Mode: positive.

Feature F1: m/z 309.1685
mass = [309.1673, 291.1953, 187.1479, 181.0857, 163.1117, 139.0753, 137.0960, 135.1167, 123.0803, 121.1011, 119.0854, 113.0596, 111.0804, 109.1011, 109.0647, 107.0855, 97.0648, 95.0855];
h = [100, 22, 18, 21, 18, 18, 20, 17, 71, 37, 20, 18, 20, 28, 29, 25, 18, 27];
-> Precursor loses C6H10O4 to 163.1117. Small ions: 163.1117 C11H15O+, 139.0753 C8H11O2+, 135.1167 C10H15+, 119.0854 C9H11+, 113.0596 C6H9O2+, 111.0804 C7H11O+, 109.1011 C8H13+, 109.0647 C7H9O+, 107.0855 C8H11+, 97.0648 C6H9O+, 95.0855 C7H11+. No formula scored well. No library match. RT = 8.2 min

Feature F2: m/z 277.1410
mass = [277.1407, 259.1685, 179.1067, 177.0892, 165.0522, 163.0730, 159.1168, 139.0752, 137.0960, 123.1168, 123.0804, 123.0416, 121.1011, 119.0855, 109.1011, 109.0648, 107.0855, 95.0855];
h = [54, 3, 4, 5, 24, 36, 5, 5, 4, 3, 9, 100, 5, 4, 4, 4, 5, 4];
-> C14H22NaO4+; most likely C14H22O4 as [M+Na]+. No structure assigned. Estimated probability 0.80. RT = 8.3 min.
Peaks: 277.1407 C14H22NaO4+ (precursor) | 177.0892 C9H14NaO2+ | 165.0522 C7H10NaO3+ | 163.0730 C8H12NaO2+ | 159.1168 C12H15+ | 139.0752 C8H11O2+ | 123.0416 C5H8NaO2+ | 109.0648 C7H9O+ | 107.0855 C8H11+ | 95.0855 C7H11+

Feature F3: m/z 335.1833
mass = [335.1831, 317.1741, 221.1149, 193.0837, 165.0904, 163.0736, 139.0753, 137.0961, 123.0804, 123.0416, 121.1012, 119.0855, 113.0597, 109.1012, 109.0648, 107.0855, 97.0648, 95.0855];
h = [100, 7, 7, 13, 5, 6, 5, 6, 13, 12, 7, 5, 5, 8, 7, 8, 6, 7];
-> Ion formula probably C17H28NaO5+. The call may need more than this one scan. Estimated probability 0.61. RT = 8.5 min.
Peaks: 335.1831 C17H28NaO5+ (precursor) | 221.1149 C11H18NaO3+ | 193.0837 C9H14NaO3+ | 165.0904 C10H13O2+ | 163.0736 C8H12NaO2+ | 139.0753 C8H11O2+ | 123.0416 C5H8NaO2+ | 119.0855 C9H11+ | 113.0597 C6H9O2+ | 109.1012 C8H13+ | 109.0648 C7H9O+ | 107.0855 C8H11+ | 97.0648 C6H9O+ | 95.0855 C7H11+

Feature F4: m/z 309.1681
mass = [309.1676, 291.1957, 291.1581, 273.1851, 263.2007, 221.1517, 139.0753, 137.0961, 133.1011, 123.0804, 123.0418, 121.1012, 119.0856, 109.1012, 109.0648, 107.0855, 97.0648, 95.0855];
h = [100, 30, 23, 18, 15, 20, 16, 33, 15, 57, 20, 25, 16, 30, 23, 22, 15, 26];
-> Ion formula probably C15H26NaO5+. This ion alone may not settle the call. Estimated probability 0.81. RT = 8.5 min.
Peaks: 309.1676 C15H26NaO5+ (precursor) | 221.1517 C12H22NaO2+ (C3H4O3 lost) | 139.0753 C8H11O2+ | 133.1011 C10H13+ | 123.0418 C5H8NaO2+ | 119.0856 C9H11+ | 109.1012 C8H13+ | 109.0648 C7H9O+ | 107.0855 C8H11+ | 97.0648 C6H9O+ | 95.0855 C7H11+

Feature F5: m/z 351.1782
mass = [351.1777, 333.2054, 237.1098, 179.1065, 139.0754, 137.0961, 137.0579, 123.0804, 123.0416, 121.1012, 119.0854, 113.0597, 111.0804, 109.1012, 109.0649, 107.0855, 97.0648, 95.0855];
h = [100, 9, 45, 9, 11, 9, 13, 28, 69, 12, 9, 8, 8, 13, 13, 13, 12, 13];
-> Small ions: 139.0754 C8H11O2+, 119.0854 C9H11+, 113.0597 C6H9O2+, 111.0804 C7H11O+, 109.1012 C8H13+, 109.0649 C7H9O+, 107.0855 C8H11+, 97.0648 C6H9O+, 95.0855 C7H11+. Ranked ion formulas (unconfirmed): C17H28NaO6+ (91% of fragment height). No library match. RT = 8.6 min

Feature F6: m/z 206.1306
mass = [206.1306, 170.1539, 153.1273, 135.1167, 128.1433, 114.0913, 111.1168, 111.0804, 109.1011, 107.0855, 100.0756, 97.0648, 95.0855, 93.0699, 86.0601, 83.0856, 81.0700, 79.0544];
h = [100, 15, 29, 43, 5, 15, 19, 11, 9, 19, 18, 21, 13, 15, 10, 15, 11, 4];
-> Ion formula probably C10H21ClNO+. Estimated probability 0.80. RT = 8.6 min.
Peaks: 206.1306 C10H21ClNO+ (precursor) | 170.1539 C10H20NO+ (HCl lost) | 128.1433 C8H18N+ (C2H3ClO lost) | 114.0913 C6H12NO+ (C4H9Cl lost) | 111.1168 C8H15+ (C2H6ClNO lost) | 111.0804 C7H11O+ (C3H10ClN lost) | 109.1011 C8H13+ (C2H8ClNO lost) | 107.0855 C8H11+ (C2H10ClNO lost) | 100.0756 C5H10NO+ | 97.0648 C6H9O+ | 95.0855 C7H11+ | 93.0699 C7H9+ | 86.0601 C4H8NO+ | 83.0856 C6H11+ | 81.0700 C6H9+ | 79.0544 C6H7+

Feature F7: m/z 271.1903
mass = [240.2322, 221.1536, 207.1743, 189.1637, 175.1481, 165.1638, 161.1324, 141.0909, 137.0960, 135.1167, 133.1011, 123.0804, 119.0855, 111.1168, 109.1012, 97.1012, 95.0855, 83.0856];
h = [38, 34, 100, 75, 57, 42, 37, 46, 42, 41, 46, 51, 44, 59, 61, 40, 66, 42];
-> C15H27O4+; most likely C15H26O4 as [M+H]+. No structure assigned. Estimated probability 0.86. RT = 8.6 min.
Peaks: 221.1536 C14H21O2+ (CH6O2 lost) | 207.1743 C14H23O+ (CH2O2 + H2O lost) | 189.1637 C14H21+ (CH6O4 lost) | 175.1481 C13H19+ (C2H8O4 lost) | 165.1638 C12H21+ | 161.1324 C12H17+ | 141.0909 C8H13O2+ | 135.1167 C10H15+ | 133.1011 C10H13+ | 119.0855 C9H11+ | 111.1168 C8H15+ | 109.1012 C8H13+ | 97.1012 C7H13+ | 95.0855 C7H11+ | 83.0856 C6H11+

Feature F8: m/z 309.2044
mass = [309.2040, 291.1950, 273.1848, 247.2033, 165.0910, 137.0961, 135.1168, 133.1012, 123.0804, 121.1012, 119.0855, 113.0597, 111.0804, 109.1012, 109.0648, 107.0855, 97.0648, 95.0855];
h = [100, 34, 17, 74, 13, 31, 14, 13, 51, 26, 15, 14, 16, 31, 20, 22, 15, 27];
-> Precursor loses H2O to 291.1950. Small ions: 165.0910 C10H13O2+, 135.1168 C10H15+, 133.1012 C10H13+, 119.0855 C9H11+, 113.0597 C6H9O2+, 111.0804 C7H11O+, 109.1012 C8H13+, 109.0648 C7H9O+, 107.0855 C8H11+, 97.0648 C6H9O+, 95.0855 C7H11+. No formula scored well. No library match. RT = 8.7 min

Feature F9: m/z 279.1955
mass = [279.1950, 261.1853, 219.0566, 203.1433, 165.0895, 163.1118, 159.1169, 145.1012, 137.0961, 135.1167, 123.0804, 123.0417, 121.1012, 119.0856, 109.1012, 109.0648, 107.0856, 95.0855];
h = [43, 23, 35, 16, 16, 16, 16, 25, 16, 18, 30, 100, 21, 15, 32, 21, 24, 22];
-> The ion is C17H27O3+. Estimated probability 1.00. RT = 8.7 min.
Peaks: 279.1950 C17H27O3+ (precursor) | 261.1853 C17H25O2+ (H2O lost) | 203.1433 C14H19O+ (C3H8O2 lost) | 163.1118 C11H15O+ | 159.1169 C12H15+ | 145.1012 C11H13+ | 135.1167 C10H15+ | 119.0856 C9H11+ | 109.1012 C8H13+ | 109.0648 C7H9O+ | 107.0856 C8H11+ | 95.0855 C7H11+

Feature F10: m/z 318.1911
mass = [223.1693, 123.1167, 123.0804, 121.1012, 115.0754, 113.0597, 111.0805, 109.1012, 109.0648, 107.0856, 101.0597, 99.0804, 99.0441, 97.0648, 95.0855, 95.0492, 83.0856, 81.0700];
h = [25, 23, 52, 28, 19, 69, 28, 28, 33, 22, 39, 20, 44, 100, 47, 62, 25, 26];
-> C15H28NO6+; most likely C15H24O6 as [M+NH4]+. No structure assigned. Estimated probability 0.82. RT = 8.7 min.
Peaks: 223.1693 C14H23O2+ (CH5NO4 lost) | 123.1167 C9H15+ | 115.0754 C6H11O2+ | 113.0597 C6H9O2+ | 111.0805 C7H11O+ | 109.1012 C8H13+ | 109.0648 C7H9O+ | 107.0856 C8H11+ | 101.0597 C5H9O2+ | 99.0804 C6H11O+ | 99.0441 C5H7O2+ | 97.0648 C6H9O+ | 95.0855 C7H11+ | 95.0492 C6H7O+ | 83.0856 C6H11+ | 81.0700 C6H9+

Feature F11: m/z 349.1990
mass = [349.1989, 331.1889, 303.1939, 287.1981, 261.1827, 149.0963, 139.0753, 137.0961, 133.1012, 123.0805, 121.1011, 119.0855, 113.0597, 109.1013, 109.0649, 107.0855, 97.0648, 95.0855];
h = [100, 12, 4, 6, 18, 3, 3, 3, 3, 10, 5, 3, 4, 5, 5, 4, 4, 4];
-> C18H30NaO5+; most likely C18H30O5 as [M+Na]+. No structure assigned. Estimated probability 0.70. RT = 8.8 min.
Peaks: 349.1989 C18H30NaO5+ (precursor) | 303.1939 C17H28NaO3+ (CH2O2 lost) | 287.1981 C17H28NaO2+ (CH2O3 lost) | 261.1827 C15H26NaO2+ (C3H4O3 lost) | 149.0963 C10H13O+ | 139.0753 C8H11O2+ | 133.1012 C10H13+ | 119.0855 C9H11+ | 113.0597 C6H9O2+ | 109.1013 C8H13+ | 109.0649 C7H9O+ | 107.0855 C8H11+ | 97.0648 C6H9O+ | 95.0855 C7H11+

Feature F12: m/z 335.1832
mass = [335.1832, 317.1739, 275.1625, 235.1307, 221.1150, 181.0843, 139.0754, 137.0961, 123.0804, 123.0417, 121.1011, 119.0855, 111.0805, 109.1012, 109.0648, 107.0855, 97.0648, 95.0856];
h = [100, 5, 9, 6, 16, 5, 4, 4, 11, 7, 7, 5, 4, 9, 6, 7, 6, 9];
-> C17H28NaO5+; most likely C17H28O5 as [M+Na]+. No structure assigned. Estimated probability 0.84. RT = 8.8 min.
Peaks: 335.1832 C17H28NaO5+ (precursor) | 275.1625 C15H24NaO3+ (C2H4O2 lost) | 235.1307 C12H20NaO3+ | 221.1150 C11H18NaO3+ | 181.0843 C8H14NaO3+ | 139.0754 C8H11O2+ | 123.0417 C5H8NaO2+ | 119.0855 C9H11+ | 111.0805 C7H11O+ | 109.1012 C8H13+ | 109.0648 C7H9O+ | 107.0855 C8H11+ | 97.0648 C6H9O+ | 95.0856 C7H11+

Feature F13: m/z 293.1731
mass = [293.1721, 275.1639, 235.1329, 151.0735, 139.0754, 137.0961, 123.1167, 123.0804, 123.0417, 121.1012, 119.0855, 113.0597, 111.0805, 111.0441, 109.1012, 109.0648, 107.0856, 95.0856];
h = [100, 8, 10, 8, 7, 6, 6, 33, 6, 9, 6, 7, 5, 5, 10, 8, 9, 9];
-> Ion formula probably C15H26NaO4+. This ion alone may not settle the call. Estimated probability 0.61. RT = 8.9 min.
Peaks: 293.1721 C15H26NaO4+ (precursor) | 151.0735 C7H12NaO2+ | 139.0754 C8H11O2+ | 123.1167 C9H15+ | 123.0417 C5H8NaO2+ | 119.0855 C9H11+ | 113.0597 C6H9O2+ | 111.0805 C7H11O+ | 111.0441 C6H7O2+ | 109.1012 C8H13+ | 109.0648 C7H9O+ | 107.0856 C8H11+ | 95.0856 C7H11+

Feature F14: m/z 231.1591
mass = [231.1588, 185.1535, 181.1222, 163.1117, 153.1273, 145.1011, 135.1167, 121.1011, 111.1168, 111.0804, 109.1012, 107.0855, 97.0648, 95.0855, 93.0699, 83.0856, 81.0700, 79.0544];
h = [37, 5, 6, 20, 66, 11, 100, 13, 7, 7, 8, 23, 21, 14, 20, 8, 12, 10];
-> [M+H]+ of C12H22O4; a weak lead is 11-methoxy-11-oxoundecanoic acid, COC(=O)CCCCCCCCCC(=O)O or something close to it. Estimated probability 0.51. RT = 9.0 min.
Structure candidates for C12H22O4 [M+H]+, most likely first: 11-methoxy-11-oxoundecanoic acid, COC(=O)CCCCCCCCCC(=O)O 0.11 | Dodecanedioic acid, O=C(O)CCCCCCCCCCC(=O)O 0.11 | other 0.78
Peaks: 231.1588 C12H23O4+ (precursor) | 185.1535 C11H21O2+ (CH2O2 lost) | 181.1222 C11H17O2+ (CH6O2 lost) | 163.1117 C11H15O+ (CH8O3 lost) | 153.1273 C10H17O+ (C2H6O3 lost) | 145.1011 C11H13+ (CH10O4 lost) | 135.1167 C10H15+ (C2H8O4 lost) | 111.1168 C8H15+ | 111.0804 C7H11O+ | 109.1012 C8H13+ | 107.0855 C8H11+ | 97.0648 C6H9O+ | 95.0855 C7H11+ | 93.0699 C7H9+ | 83.0856 C6H11+ | 81.0700 C6H9+ | 79.0544 C6H7+

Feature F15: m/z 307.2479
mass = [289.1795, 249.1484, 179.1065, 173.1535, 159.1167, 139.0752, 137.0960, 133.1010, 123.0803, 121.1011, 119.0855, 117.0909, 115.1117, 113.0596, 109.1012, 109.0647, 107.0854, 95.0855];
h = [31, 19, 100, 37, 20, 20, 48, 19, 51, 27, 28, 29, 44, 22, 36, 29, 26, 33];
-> C16H35O5+; most likely C16H34O5 as [M+H]+. No structure assigned. Estimated probability 0.87. RT = 9.1 min.
Structure candidates for C16H34O5 [M+H]+, most likely first: CCCCOCC(C)OCC(C)OCC(C)OCC(C)O 0.10 | 2-[2-[2-(2-butoxypropoxy)propoxy]propoxy]propan-1-ol, CCCCOC(C)COC(C)COC(C)COC(C)CO 0.04 | other 0.86
Peaks: 173.1535 C10H21O2+ | 159.1167 C12H15+ | 139.0752 C8H11O2+ | 133.1010 C10H13+ | 119.0855 C9H11+ | 117.0909 C6H13O2+ | 115.1117 C7H15O+ | 113.0596 C6H9O2+ | 109.1012 C8H13+ | 109.0647 C7H9O+ | 107.0854 C8H11+ | 95.0855 C7H11+

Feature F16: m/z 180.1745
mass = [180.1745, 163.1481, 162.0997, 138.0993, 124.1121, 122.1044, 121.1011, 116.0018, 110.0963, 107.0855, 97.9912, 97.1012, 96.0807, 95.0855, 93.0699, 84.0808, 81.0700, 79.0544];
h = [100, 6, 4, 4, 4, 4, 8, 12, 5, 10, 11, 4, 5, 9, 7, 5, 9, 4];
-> The ion is C12H22N+. May be an in-source fragment. Estimated probability 0.99. RT = 9.2 min.
Peaks: 180.1745 C12H22N+ (precursor) | 163.1481 C12H19+ (NH3 lost) | 124.1121 C8H14N+ (C4H8 lost) | 110.0963 C7H12N+ (C5H10 lost) | 107.0855 C8H11+ (C4H11N lost) | 97.1012 C7H13+ (C5H9N lost) | 96.0807 C6H10N+ (C6H12 lost) | 95.0855 C7H11+ (C5H11N lost) | 93.0699 C7H9+ (C5H13N lost) | 84.0808 C5H10N+ (C7H12 lost) | 81.0700 C6H9+ (C6H13N lost) | 79.0544 C6H7+

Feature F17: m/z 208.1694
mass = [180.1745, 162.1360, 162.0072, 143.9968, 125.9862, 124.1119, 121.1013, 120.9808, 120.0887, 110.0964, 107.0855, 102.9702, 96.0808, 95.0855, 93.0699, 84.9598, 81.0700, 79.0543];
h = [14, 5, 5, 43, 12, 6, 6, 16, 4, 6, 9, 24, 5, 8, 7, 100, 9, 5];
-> The ion is C13H22NO+. This ion alone may not settle the call. Some main peaks are unassigned, so the spectrum may be mixed. RT = 9.2 min

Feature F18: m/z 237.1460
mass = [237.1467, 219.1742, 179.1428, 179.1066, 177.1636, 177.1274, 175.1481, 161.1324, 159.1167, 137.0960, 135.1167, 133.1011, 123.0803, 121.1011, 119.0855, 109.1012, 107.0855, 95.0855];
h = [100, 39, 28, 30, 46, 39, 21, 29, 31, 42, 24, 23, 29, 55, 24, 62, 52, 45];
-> C12H22NaO3+; most likely C12H22O3 as [M+Na]+. No structure assigned. This ion alone may not settle the call. Estimated probability 0.83. RT = 9.2 min.
Peaks: 237.1467 C12H22NaO3+ (precursor) | 179.1428 C12H19O+ (H3NaO2 lost) | 177.1274 C12H17O+ (H5NaO2 lost) | 161.1324 C12H17+ (H5NaO3 lost) | 159.1167 C12H15+ (H7NaO3 lost) | 135.1167 C10H15+ | 133.1011 C10H13+ | 119.0855 C9H11+ | 109.1012 C8H13+ | 107.0855 C8H11+ | 95.0855 C7H11+

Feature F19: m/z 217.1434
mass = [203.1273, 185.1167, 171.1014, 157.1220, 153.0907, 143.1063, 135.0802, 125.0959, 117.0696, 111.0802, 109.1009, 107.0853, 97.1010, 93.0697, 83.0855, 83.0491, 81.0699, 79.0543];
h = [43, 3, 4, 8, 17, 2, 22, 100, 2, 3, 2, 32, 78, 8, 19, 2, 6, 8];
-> [M+H]+ of C11H20O4, probably Dimethyl azelate, COC(=O)CCCCCCCC(=O)OC. Estimated probability 0.71. RT = 9.3 min.
Structure candidates for C11H20O4 [M+H]+, most likely first: Dimethyl azelate, COC(=O)CCCCCCCC(=O)OC 0.71 | 10-Methoxy-10-oxodecanoic acid, COC(=O)CCCCCCCCC(=O)O 0.04 | other 0.25
Peaks: 203.1273 C10H19O4+ (CH2 lost) | 157.1220 C9H17O2+ (*CCCCCCCC(=O)OC) | 153.0907 C9H13O2+ (C2H8O2 lost) | 135.0802 C9H11O+ (C2H10O3 lost) | 125.0959 C8H13O+ (C3H8O3 lost) | 107.0853 C8H11+ | 97.1010 C7H13+ | 93.0697 C7H9+ | 83.0855 C6H11+ | 81.0699 C6H9+ | 79.0543 C6H7+

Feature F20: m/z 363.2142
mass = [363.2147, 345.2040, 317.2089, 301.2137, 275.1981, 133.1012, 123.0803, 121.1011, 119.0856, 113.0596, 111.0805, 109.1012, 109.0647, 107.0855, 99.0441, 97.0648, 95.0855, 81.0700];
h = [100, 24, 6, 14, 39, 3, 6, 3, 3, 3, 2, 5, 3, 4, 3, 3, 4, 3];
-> Ion formula probably C19H32NaO5+. Estimated probability 0.53. RT = 9.3 min.
Peaks: 363.2147 C19H32NaO5+ (precursor) | 345.2040 C19H30NaO4+ (H2O lost) | 317.2089 C18H30NaO3+ (CH2O2 lost) | 301.2137 C18H30NaO2+ (CH2O3 lost) | 275.1981 C16H28NaO2+ (C3H4O3 lost) | 133.1012 C10H13+ | 119.0856 C9H11+ | 113.0596 C6H9O2+ | 111.0805 C7H11O+ | 109.1012 C8H13+ | 109.0647 C7H9O+ | 107.0855 C8H11+ | 99.0441 C5H7O2+ | 97.0648 C6H9O+ | 95.0855 C7H11+ | 81.0700 C6H9+

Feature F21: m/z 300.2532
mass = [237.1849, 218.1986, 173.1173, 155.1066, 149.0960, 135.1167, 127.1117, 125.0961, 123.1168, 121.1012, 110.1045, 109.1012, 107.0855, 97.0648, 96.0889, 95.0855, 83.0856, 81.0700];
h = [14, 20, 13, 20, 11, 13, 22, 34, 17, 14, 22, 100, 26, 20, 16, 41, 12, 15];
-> C17H34NO3+; most likely C17H30O3 as [M+NH4]+. No structure assigned. Estimated probability 0.79. RT = 9.3 min.
Peaks: 237.1849 C15H25O2+ (C2H9NO lost) | 173.1173 C9H17O3+ | 155.1066 C9H15O2+ | 149.0960 C10H13O+ | 135.1167 C10H15+ | 127.1117 C8H15O+ | 125.0961 C8H13O+ | 123.1168 C9H15+ | 109.1012 C8H13+ | 107.0855 C8H11+ | 97.0648 C6H9O+ | 95.0855 C7H11+ | 83.0856 C6H11+ | 81.0700 C6H9+

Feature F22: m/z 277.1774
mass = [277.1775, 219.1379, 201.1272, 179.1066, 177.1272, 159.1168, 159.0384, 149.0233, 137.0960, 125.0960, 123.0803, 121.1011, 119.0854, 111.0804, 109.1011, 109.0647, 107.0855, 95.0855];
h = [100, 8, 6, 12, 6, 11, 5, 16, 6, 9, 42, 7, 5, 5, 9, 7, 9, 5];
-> C15H26NaO3+; most likely C15H26O3 as [M+Na]+. No structure assigned. This scan alone may not settle the call. Estimated probability 0.78. RT = 9.3 min.
Peaks: 277.1775 C15H26NaO3+ (precursor) | 179.1066 C11H15O2+ (C4H11NaO lost) | 177.1272 C12H17O+ | 159.1168 C12H15+ | 125.0960 C8H13O+ | 119.0854 C9H11+ | 111.0804 C7H11O+ | 109.1011 C8H13+ | 109.0647 C7H9O+ | 107.0855 C8H11+ | 95.0855 C7H11+

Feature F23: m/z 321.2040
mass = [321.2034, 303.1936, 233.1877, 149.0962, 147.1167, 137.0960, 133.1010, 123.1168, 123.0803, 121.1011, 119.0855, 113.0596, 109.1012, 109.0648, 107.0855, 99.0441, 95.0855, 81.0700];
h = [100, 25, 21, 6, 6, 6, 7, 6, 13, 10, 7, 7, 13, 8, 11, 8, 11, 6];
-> Ion formula probably C17H30NaO4+. This ion alone may not settle the call. Estimated probability 0.79. RT = 9.3 min.
Peaks: 321.2034 C17H30NaO4+ (precursor) | 303.1936 C17H28NaO3+ (H2O lost) | 233.1877 C14H26NaO+ (C3H4O3 lost) | 149.0962 C10H13O+ | 147.1167 C11H15+ | 133.1010 C10H13+ | 123.1168 C9H15+ | 119.0855 C9H11+ | 113.0596 C6H9O2+ | 109.1012 C8H13+ | 109.0648 C7H9O+ | 107.0855 C8H11+ | 99.0441 C5H7O2+ | 95.0855 C7H11+ | 81.0700 C6H9+

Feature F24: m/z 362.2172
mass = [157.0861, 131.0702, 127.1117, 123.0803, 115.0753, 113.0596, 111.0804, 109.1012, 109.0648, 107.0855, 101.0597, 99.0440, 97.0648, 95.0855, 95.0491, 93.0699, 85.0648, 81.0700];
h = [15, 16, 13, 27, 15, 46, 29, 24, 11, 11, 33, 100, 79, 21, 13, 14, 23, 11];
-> C17H32NO7+; most likely C17H28O7 as [M+NH4]+. No structure assigned. Estimated probability 0.76. RT = 9.4 min.
Peaks: 157.0861 C8H13O3+ | 131.0702 C6H11O3+ | 127.1117 C8H15O+ | 115.0753 C6H11O2+ | 113.0596 C6H9O2+ | 111.0804 C7H11O+ | 109.1012 C8H13+ | 109.0648 C7H9O+ | 107.0855 C8H11+ | 101.0597 C5H9O2+ | 99.0440 C5H7O2+ | 97.0648 C6H9O+ | 95.0855 C7H11+ | 95.0491 C6H7O+ | 93.0699 C7H9+ | 85.0648 C5H9O+ | 81.0700 C6H9+

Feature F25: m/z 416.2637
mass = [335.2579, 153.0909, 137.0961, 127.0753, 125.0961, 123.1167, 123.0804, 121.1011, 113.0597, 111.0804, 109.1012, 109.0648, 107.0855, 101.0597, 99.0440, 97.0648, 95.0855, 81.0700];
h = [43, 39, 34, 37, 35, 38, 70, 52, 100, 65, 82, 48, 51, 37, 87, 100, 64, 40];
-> C21H38NO7+; most likely C21H34O7 as [M+NH4]+. No structure assigned. Estimated probability 0.81. RT = 9.5 min.
Peaks: 153.0909 C9H13O2+ | 127.0753 C7H11O2+ | 125.0961 C8H13O+ | 123.1167 C9H15+ | 113.0597 C6H9O2+ | 111.0804 C7H11O+ | 109.1012 C8H13+ | 109.0648 C7H9O+ | 107.0855 C8H11+ | 101.0597 C5H9O2+ | 99.0440 C5H7O2+ | 97.0648 C6H9O+ | 95.0855 C7H11+ | 81.0700 C6H9+

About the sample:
Source given for the study: environmental samples
Instrument: Q Exactive
Material: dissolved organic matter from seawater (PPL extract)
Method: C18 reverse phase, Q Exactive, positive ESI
Extract: solid phase extraction (PPL), methanol
Project: Lab ETNP 2017 and 2018
Repository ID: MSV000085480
